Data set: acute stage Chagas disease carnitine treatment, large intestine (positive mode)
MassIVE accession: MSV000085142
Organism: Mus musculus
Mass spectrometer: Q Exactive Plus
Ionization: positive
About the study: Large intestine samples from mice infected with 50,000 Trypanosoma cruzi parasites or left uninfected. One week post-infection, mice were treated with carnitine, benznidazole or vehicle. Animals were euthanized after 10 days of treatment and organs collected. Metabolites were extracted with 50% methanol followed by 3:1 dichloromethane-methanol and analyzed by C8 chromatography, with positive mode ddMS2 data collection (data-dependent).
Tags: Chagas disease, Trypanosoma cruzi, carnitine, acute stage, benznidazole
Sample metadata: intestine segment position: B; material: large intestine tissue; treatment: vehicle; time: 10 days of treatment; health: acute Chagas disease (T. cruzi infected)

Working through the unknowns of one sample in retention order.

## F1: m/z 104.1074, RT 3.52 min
strong (>30%): 104.107 [precursor]
medium (5-30%): 58.066 [C3H8N+ (loss of C2H6O)] 60.045 [C2H6NO+ (loss of C3H8)] 60.081 [C3H10N+ (loss of C2H4O)] 87.044 102.092
weak (<5%): 56.050 [C3H6N+ (loss of C2H8O)] 59.061 59.069 59.074 61.011 62.930 69.034 74.061 [C3H8NO+ (loss of C2H6)] 79.055 85.029 86.032 86.060 86.097 [C5H12N+ (loss of H2O)] 88.040 102.055 102.128
-> Tentative composition C5H14NO+. May be an in-source fragment. Confidence 0.83.

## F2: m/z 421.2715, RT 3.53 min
strong (>30%): 98.984 [H4O4P+] 155.010 [C3H8O5P+] 183.042 [C5H12O5P+]
medium (5-30%): 55.055 [C4H7+] 57.034 [C3H5O+] 57.071 [C4H9+] 67.055 [C5H7+] 69.070 [C5H9+] 71.086 [C5H11+] 81.070 [C6H9+] 83.086 [C6H11+] 85.102 [C6H13+] 95.086 [C7H11+] 97.101 [C7H13+] 109.101 [C8H13+] 113.000 [CH6O4P+] 169.026 [C4H10O5P+]
weak (<5%): 111.117 [C8H15+] 123.117 [C9H15+] 137.132 156.014 184.045 184.073 267.268 [C18H35O+ (loss of C3H7O5P)]
-> Tentative composition C21H42O6P+. Confidence 0.58.

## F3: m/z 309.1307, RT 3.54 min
strong (>30%): 309.130 [precursor]
medium (5-30%): 67.055 [C5H7+] 81.070 [C6H9+] 95.086 [C7H11+] 121.028 [C7H5O2+ (loss of C4H16N2O6)] 274.091 [C11H16NO7+ (loss of H2O + NH3)]
weak (<5%): 55.055 [C4H7+] 57.071 [C4H9+] 60.045 [C2H6NO+] 69.070 [C5H9+] 71.086 [C5H11+] 79.055 [C6H7+] 83.086 [C6H11+] 84.045 [C4H6NO+] 93.070 [C7H9+] 105.070 [C8H9+] 107.086 [C8H11+] 108.045 [C6H6NO+] 109.101 [C8H13+] 121.101 [C9H13+ (loss of C2H8N2O8)] 135.116 [C10H15+ (loss of CH6N2O8)] 150.054 [C8H8NO2+ (loss of C3H13NO6)] 156.011 156.077 167.034 [C8H7O4+ (loss of C3H14N2O4)] 172.061 [C7H10NO4+ (loss of C4H11NO4)] 197.045 [C9H9O5+ (loss of C2H12N2O3)] 307.261
-> Tentative composition C11H21N2O8+. The call may need more than this one scan. Confidence 0.67.
Candidates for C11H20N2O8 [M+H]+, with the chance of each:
- NC(=O)CCC(NCC(=O)C(O)C(O)C(O)CO)C(=O)O: 30%
- something else: 70%

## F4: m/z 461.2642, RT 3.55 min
strong (>30%): 461.263 [precursor]
medium (5-30%): 57.071 [C4H9+] 70.049 81.070 [C6H9+] 85.102 [C6H13+] 95.086 [C7H11+] 113.000 140.995 148.997 [C2H7NaO4P+] 197.021 417.236
weak (<5%): 55.055 [C4H7+] 57.034 [C3H5O+] 67.055 [C5H7+] 69.071 [C5H9+] 71.086 [C5H11+] 83.086 [C6H11+] 97.101 [C7H13+] 109.101 [C8H13+] 120.966 155.010 169.026 184.072 [C9H12O4+•] 195.003 [C3H9NaO6P+] 313.272 341.304 348.175 443.255 [C21H41NaO6P+ (loss of H2O)]
-> C21H43NaO7P+; most likely C21H43O7P as [M+Na]+. No structure assigned. Likely class: Glycerophospholipids. Confidence 0.89.
Candidates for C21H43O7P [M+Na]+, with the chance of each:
- CCCCCCCCCCCCCCCC(=O)OCC(O)COP(=O)(O)OCC: 45%
- CCCCCCCCCCCCCCCC(=O)OCC(O)COP(=O)(OC)OC: 7%
- CCCCCCCCCCCCCCC=COCC(O)COP(=O)(O)OCCO (in silico): 3%
- something else: 45%

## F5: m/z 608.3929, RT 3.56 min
strong (>30%): 69.070 [C5H9+] 86.097 [C5H12N+] 88.040 [C3H6NO2+] 98.984 [H4O4P+] 104.107 [C5H14NO+] 106.050 [C3H8NO3+] 125.000 [C2H6O4P+] 155.010 [C3H8O5P+] 184.073 [C5H15NO4P+] 423.383 [C27H51O3+ (loss of C3H8NO6P)]
medium (5-30%): 55.055 [C4H7+] 57.034 [C3H5O+] 57.071 [C4H9+] 60.045 [C2H6NO+] 60.081 [C3H10N+] 67.055 [C5H7+] 71.086 [C5H11+] 81.070 [C6H9+] 83.086 [C6H11+] 93.070 [C7H9+] 95.086 [C7H11+] 97.101 [C7H13+] 109.101 [C8H13+] 173.021 [C3H10O6P+] 349.345 424.386 436.379 [C27H50NO3+ (loss of C3H9O6P)] 606.552
-> A weak lead: LPS 24:1, C30H58NO9P, [M+H]+. Confidence 0.66.

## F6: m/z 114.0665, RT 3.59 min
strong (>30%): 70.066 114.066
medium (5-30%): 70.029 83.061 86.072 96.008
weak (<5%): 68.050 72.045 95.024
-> C4H8N3O+; most likely C4H7N3O as [M+H]+. No structure assigned.

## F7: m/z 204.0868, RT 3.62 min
strong (>30%): 60.045 [C2H6NO+ (loss of C6H8O4)] 84.045 [C4H6NO+ (loss of C4H8O4)] 85.029 [C4H5O2+ (loss of C4H9NO3)] 98.060 [C5H8NO+ (loss of C3H6O4)] 126.055 [C6H8NO2+ (loss of C2H6O3)] 138.055 [C7H8NO2+ (loss of CH6O3)] 144.065 [C6H10NO3+ (loss of C2H4O2)]
medium (5-30%): 72.081 [C4H10N+ (loss of C4H4O5)] 79.055 [C6H7+ (loss of C2H7NO5)] 80.050 [C5H6N+ (loss of C3H8O5)] 86.097 [C5H12N+ (loss of C3H2O5)] 91.055 [C7H7+ (loss of CH7NO5)] 96.045 [C5H6NO+ (loss of C3H8O4)] 97.029 [C5H5O2+ (loss of C3H9NO3)] 105.070 116.053 122.071 127.058 132.102 [C6H14NO2+ (loss of C2O3)] 161.082 [C7H13O4+ (loss of HNCO)] 163.097 168.066 [C8H10NO3+ (loss of 2 H2O)] 186.076 [C8H12NO4+ (loss of H2O)] 204.087 [precursor]
weak (<5%): 69.034 [C4H5O+ (loss of C4H9NO4)] 70.066 [C4H8N+ (loss of C4H6O5)] 108.044 [C6H6NO+ (loss of C2H8O4)] 121.102
-> [M+H-H2O]+ of C8H15NO6; probably N-acetylglucosamine, CC(=O)NC1C(O)OC(CO)C(O)C1O or a near isomer. Confidence 0.74.
Candidates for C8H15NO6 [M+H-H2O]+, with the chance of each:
- N-acetylglucosamine, CC(=O)NC1C(O)OC(CO)C(O)C1O: 44%
- N-Acetyl-D-Mannosamine, CC(=O)NC(C=O)C(O)C(O)C(O)CO: 5%
- something else: 51%

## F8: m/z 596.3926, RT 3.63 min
strong (>30%): 57.071 [C4H9+] 86.097 [C5H12N+] 88.040 [C3H6NO2+] 98.985 [H4O4P+] 104.107 [C5H14NO+] 411.383 [C26H51O3+ (loss of C3H8NO6P)]
medium (5-30%): 55.055 [C4H7+] 60.045 [C2H6NO+] 60.081 [C3H10N+] 67.055 [C5H7+] 69.070 [C5H9+] 71.086 [C5H11+] 81.070 [C6H9+] 83.086 [C6H11+] 85.102 [C6H13+] 95.086 [C7H11+] 105.110 106.050 [C3H8NO3+] 109.101 [C8H13+] 125.000 [C2H6O4P+] 155.010 [C3H8O5P+] 184.073 [C5H15NO4P+] 412.386 491.351 [C26H52O6P+ (loss of C3H7NO3)] 594.487
weak (<5%): 57.034 [C3H5O+] 97.102 [C7H13+] 173.021 [C3H10O6P+]
-> A weak lead: LPS 23:0, C29H58NO9P, [M+H]+. A better scan would help confirm this. Confidence 0.54.

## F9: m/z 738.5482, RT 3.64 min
strong (>30%): 86.097 [C5H12N+] 184.073 [C5H15NO4P+]
medium (5-30%): 57.071 [C4H9+] 60.081 [C3H10N+] 67.055 [C5H7+] 69.070 [C5H9+] 79.055 [C6H7+] 81.070 [C6H9+] 87.100 91.055 [C7H7+] 93.070 [C7H9+] 95.086 [C7H11+] 125.000 [C2H6O4P+] 185.077 186.078 361.273 [C23H37O3+] 599.503 [C39H67O4+ (loss of C3H10NO3P)] 738.548 [precursor]
weak (<5%): 55.055 [C4H7+] 71.074 71.086 [C5H11+] 98.984 [H4O4P+] 105.070 127.004 146.982 313.272 378.277 597.485
-> A weak lead: PC O-34:5, C42H76NO7P, [M+H]+. Confidence 0.69.

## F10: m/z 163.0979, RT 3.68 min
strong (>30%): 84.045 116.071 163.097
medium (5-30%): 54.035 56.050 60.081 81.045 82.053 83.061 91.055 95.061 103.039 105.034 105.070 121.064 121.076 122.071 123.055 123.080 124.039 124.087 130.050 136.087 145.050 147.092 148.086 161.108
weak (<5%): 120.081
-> C8H11N4+; most likely C8H10N4 as [M+H]+. No structure assigned.

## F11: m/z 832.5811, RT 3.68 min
strong (>30%): 86.097 [C5H12N+] 184.073
medium (5-30%): 60.081 [C3H10N+] 71.073 125.000 146.982 [C2H5NaO4P+] 185.077
weak (<5%): 67.055 79.055 81.070 91.055 93.070 95.086 98.984 104.107 361.273 649.515
-> Tentative composition C46H84NNaO8P+. Confidence 0.57.

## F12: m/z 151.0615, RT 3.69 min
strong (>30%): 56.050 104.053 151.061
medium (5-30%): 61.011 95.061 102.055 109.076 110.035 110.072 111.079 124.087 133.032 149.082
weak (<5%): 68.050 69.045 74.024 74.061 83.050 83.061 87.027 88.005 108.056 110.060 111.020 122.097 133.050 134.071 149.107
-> Tentative composition C6H7N4O+.

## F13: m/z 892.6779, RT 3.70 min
strong (>30%): 86.097 [C5H12N+] 184.073
medium (5-30%): 125.000 185.077
weak (<5%): 71.073 98.984 146.982 892.681 [precursor]
-> Tentative composition C50H96NNaO8P+. Confidence 0.66.

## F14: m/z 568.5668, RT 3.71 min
strong (>30%): 60.045 [C2H6NO+] 300.289 [C18H38NO2+] 568.566 [precursor]
medium (5-30%): 55.055 [C4H7+] 56.050 [C3H6N+] 57.071 [C4H9+] 67.055 [C5H7+] 69.070 [C5H9+] 71.086 [C5H11+] 81.070 [C6H9+] 83.086 [C6H11+] 86.097 [C5H12N+] 95.086 [C7H11+] 98.984 104.107 [C5H14NO+] 124.938 184.074 282.279 [C18H36NO+] 312.325 328.321 [C20H42NO2+] 465.233
weak (<5%): 85.102 [C6H13+] 88.040 125.000 155.010 310.310 426.405 483.243
-> Tentative composition C36H74NO3+. Confidence 0.89.

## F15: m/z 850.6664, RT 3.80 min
strong (>30%): 86.097 [C5H12N+] 184.073 [C5H15NO4P+]
medium (5-30%): 60.081 [C3H10N+] 125.000 [C2H6O4P+]
weak (<5%): 71.073 98.984 104.107 146.982 185.077 711.628
-> Likely the lipid PC O-42:5 (C50H92NO7P, [M+H]+). Confidence 0.89.

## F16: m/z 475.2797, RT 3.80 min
strong (>30%): 475.279 [precursor]
medium (5-30%): 57.071 [C4H9+] 95.086 [C7H11+] 134.982 [CH5NaO4P+] 341.304 [C21H41O3+ (loss of CH4NaO4P)]
weak (<5%): 55.055 [C4H7+] 57.034 [C3H5O+] 67.055 [C5H7+] 69.070 [C5H9+] 71.086 [C5H11+] 81.070 [C6H9+] 83.086 [C6H11+] 85.102 [C6H13+] 97.101 [C7H13+] 98.984 109.101 [C8H13+] 113.000 155.010 169.026 176.992 [C3H7NaO5P+] 184.073 209.019 [C4H11NaO6P+] 209.131 381.298 [C21H42NaO4+ (loss of CH3O3P)] 443.252 [C21H41NaO6P+ (loss of CH4O)] 452.890 457.274 473.343
-> [M+Na]+ of C22H45O7P; probably CCCCCCCCCCCCCCCCCC(=O)OCC(O)COP(=O)(O)OC or a near isomer. Confidence 0.76.
Candidates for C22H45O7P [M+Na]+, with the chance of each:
- CCCCCCCCCCCCCCCCCC(=O)OCC(O)COP(=O)(O)OC: 76%
- something else: 24%

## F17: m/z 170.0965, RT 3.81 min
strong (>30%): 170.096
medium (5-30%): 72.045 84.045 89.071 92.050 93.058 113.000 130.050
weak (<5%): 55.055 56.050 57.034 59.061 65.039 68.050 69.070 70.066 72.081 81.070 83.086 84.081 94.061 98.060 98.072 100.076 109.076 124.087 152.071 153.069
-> The ion is C12H12N+.

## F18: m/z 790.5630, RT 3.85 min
strong (>30%): 86.097 [C5H12N+] 184.073 [C5H15NO4P+]
medium (5-30%): 60.081 [C3H10N+] 125.000 [C2H6O4P+] 185.077
weak (<5%): 71.073 87.100 98.984 605.550
-> A weak lead: PC 34:2;O2, C42H80NO10P, [M+H]+. Confidence 0.63.

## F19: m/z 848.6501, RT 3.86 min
strong (>30%): 86.097 [C5H12N+] 184.073 [C5H15NO4P+]
medium (5-30%): 71.086 [C5H11+] 125.000 [C2H6O4P+] 146.982 789.574
weak (<5%): 60.081 [C3H10N+] 67.055 [C5H7+] 69.070 [C5H9+] 71.074 81.070 83.086 85.102 95.086 98.984 104.107 185.077 790.582 848.649 [precursor]
-> C50H91NO7P+; most likely C50H90NO7P as [M+H]+. No structure assigned. Confidence 0.86.
